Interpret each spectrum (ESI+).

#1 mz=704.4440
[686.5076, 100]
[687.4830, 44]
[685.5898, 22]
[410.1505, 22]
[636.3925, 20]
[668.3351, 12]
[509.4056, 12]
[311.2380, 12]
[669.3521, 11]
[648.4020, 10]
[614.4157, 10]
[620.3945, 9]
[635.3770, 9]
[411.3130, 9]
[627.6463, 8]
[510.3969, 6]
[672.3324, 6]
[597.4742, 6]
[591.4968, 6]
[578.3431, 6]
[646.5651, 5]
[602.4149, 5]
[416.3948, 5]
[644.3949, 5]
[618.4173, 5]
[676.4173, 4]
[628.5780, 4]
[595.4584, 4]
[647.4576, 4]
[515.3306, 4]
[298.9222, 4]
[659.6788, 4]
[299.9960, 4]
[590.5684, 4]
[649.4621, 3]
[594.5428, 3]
Composition C36H63N3NaO9+; not identified further. This ion alone may not settle the call. RT 7.1 min.

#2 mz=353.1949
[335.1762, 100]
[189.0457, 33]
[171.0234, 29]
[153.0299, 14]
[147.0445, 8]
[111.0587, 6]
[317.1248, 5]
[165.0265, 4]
Composition C19H29O6+; not identified further. This scan alone may not settle the call. Some main peaks are unassigned, so the spectrum may be mixed. RT 7.1 min.

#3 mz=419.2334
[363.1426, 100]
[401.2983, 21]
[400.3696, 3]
Composition C24H36O4P+; not identified further. This scan alone may not settle the call. Some main peaks are unassigned, so the spectrum may be mixed. RT 7.1 min.

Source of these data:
Source given for the study: soil microbial community
Acquired on: LTQ Orbitrap Velos Pro
Study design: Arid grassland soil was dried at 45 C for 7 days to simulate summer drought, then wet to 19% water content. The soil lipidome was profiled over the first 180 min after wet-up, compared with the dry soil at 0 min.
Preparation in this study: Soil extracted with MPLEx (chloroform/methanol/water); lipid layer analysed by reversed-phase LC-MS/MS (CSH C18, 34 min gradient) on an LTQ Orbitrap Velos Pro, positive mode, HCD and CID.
Time: 10 min after wet-up
Material: arid grassland soil
Treatment: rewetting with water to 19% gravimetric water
Method: LC-MS/MS positive mode, reversed-phase lipidomics
Study: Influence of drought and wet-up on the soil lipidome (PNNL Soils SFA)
